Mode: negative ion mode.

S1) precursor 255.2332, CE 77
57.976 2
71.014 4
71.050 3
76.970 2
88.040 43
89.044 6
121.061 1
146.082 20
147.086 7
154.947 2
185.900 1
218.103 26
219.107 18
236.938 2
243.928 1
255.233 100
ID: C16H31O2-; most likely C16H32O2 as [M-H]-. No structure assigned. Some main peaks are unassigned, so the spectrum may be mixed. It comes off at 308 s.

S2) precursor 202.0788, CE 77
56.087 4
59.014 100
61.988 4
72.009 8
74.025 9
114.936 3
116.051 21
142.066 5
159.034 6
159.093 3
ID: Unknown. It comes off at 309 s.

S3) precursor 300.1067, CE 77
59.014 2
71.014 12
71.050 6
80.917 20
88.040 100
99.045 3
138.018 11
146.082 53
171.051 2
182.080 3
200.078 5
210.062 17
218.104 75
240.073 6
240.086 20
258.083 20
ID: Neutral losses: C2H4O2 to 240.086. Low-mass fragments fit 146.082 C6H12NO3-, 88.040 C3H6NO2-, 71.050 C4H7O-, 71.014 C3H3O2-. It comes off at 309 s.

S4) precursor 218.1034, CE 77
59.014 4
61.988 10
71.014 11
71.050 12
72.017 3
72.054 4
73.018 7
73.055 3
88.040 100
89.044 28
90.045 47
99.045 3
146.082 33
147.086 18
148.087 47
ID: [M-H]- of C9H17NO5, probably pantothenic acid, CC(C)(CO)C(O)C(=O)NCCC(=O)O. Class: Organooxygen compounds. Estimated probability 0.72. It comes off at 310 s.
Chance of each structure for C9H17NO5 [M-H]-: pantothenic acid, CC(C)(CO)C(O)C(=O)NCCC(=O)O: 72% | CC(C)(CO)C(O)C(=O)OCCC(N)=O: 8% | not listed: 20%
Peak formulas, by exact mass: 59.014 C2H3O2- acetate or sugar cross-ring ion | 71.014 C3H3O2- (C6H13NO3 lost) | 71.050 C4H7O- from *C(C)(C)CO | 88.040 C3H6NO2- (C6H10O3 lost) | 146.082 C6H12NO3- from *NC(=O)C(O)C(C)(C)CO

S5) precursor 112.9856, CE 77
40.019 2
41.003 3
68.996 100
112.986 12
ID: [M-H]- of C2HF3O2, probably Trifluoroacetic acid, O=C(O)C(F)(F)F. Class: Carboxylic acids and derivatives. Estimated probability 0.82. It comes off at 311 s.
Chance of each structure for C2HF3O2 [M-H]-: Trifluoroacetic acid, O=C(O)C(F)(F)F: 82% | not listed: 18%
Peak formulas, by exact mass: 68.996 CF3- (CO2 lost) | 112.986 C2F3O2- (precursor)

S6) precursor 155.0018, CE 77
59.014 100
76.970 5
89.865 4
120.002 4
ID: Ion formula probably C3H7O5S-. This scan alone may not settle the call. Estimated probability 0.87. It comes off at 311 s.
Peak formulas, by exact mass: 59.014 C2H3O2- (CH4O3S lost) | 76.970 CHO2S- (C2H6O3 lost)

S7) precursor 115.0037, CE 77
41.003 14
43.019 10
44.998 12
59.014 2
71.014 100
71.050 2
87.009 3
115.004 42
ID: Tentatively Fumaric acid, O=C(O)C=CC(=O)O (C4H4O4, [M-H]-). Estimated probability 0.66. It comes off at 311 s.
Chance of each structure for C4H4O4 [M-H]-: Fumaric acid, O=C(O)C=CC(=O)O: 66% | 2-formyl-3-hydroxyprop-2-enoic acid, O=CC(=CO)C(=O)O: 3% | O=CC=C(O)C(=O)O (in silico): 3% | not listed: 28%
Peak formulas, by exact mass: 41.003 C2HO- (C2H2O3 lost) | 43.019 C2H3O- (C2O3 lost) | 44.998 CHO2- (C3H2O2 lost) | 71.014 C3H3O2- (CO2 lost) | 115.004 C4H3O4- (precursor)

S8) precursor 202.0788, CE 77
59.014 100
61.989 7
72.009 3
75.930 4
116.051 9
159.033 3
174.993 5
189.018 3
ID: Unassigned. It comes off at 313 s.

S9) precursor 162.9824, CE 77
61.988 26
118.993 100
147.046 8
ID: Ion formula probably C3F5O2-. Estimated probability 0.85. It comes off at 314 s.
Peak formulas, by exact mass: 118.993 C2F5- (CO2 lost)

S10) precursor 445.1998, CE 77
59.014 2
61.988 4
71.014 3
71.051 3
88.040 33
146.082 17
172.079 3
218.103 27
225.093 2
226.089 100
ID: Low-mass fragments fit 146.082 C6H12NO3-, 88.040 C3H6NO2-. It comes off at 315 s.

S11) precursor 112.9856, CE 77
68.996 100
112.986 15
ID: [M-H]- of C2HF3O2, probably Trifluoroacetic acid, O=C(O)C(F)(F)F. Estimated probability 0.82. It comes off at 315 s.
Chance of each structure for C2HF3O2 [M-H]-: Trifluoroacetic acid, O=C(O)C(F)(F)F: 82% | not listed: 18%
Peak formulas, by exact mass: 68.996 CF3- (CO2 lost) | 112.986 C2F3O2- (precursor)

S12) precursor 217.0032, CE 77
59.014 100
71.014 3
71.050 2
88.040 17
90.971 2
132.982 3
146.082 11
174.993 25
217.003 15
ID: Neutral losses: C2H2O to 174.993. Low-mass fragments fit 59.014 C2H3O2-. Candidate ion formulas, none certain: C4H11O6P2- (45% of fragment height). It comes off at 316 s.

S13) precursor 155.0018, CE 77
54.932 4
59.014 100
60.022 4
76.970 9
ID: Ion formula probably C3H7O5S-. This scan alone may not settle the call. Estimated probability 0.85. It comes off at 316 s.
Peak formulas, by exact mass: 59.014 C2H3O2- (CH4O3S lost) | 76.970 CHO2S- (C2H6O3 lost)

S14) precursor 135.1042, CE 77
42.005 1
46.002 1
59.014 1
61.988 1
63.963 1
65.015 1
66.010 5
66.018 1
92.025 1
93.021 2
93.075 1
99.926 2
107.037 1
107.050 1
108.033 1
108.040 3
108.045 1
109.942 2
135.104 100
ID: No confident match or formula. It comes off at 316 s.

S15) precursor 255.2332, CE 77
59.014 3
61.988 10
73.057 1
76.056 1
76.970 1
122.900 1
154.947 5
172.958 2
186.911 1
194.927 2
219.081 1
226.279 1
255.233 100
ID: The ion is C16H31O2-. It comes off at 318 s.

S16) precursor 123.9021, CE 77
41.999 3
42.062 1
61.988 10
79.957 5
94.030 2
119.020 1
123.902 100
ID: Reads as inorganic or metal-containing ion. This scan alone may not settle the call. Estimated probability 0.78. It comes off at 318 s.

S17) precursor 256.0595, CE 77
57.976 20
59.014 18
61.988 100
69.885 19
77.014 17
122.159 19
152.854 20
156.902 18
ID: Low-mass fragments fit 59.014 C2H3O2-. Candidate ion formulas, none certain: C8H15ClNO6- (35% of fragment height). It comes off at 319 s.

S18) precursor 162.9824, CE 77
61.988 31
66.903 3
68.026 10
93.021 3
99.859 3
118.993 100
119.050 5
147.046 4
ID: Ion formula probably C3F5O2-. Estimated probability 0.87. It comes off at 319 s.
Peak formulas, by exact mass: 118.993 C2F5- (CO2 lost)

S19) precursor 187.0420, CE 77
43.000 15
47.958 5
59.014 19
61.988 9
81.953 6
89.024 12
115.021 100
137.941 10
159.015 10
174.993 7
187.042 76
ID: Low-mass fragments fit 89.024 C3H5O3-, 59.014 C2H3O2-. It comes off at 319 s.

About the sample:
Organism: Mus musculus
Acquired on: Thermo orbitrap exploris 240
Run details: time: 24 h; treatment: 13C-labelled BCAA (Leu, Ile, Val) tracer; material: differentiated brown adipocytes; genotype: control (empty vector); chromatography: HILIC; ACQUITY UPLC BEH Amide (100 × 2.1mm, 1.7um); Cell
Title: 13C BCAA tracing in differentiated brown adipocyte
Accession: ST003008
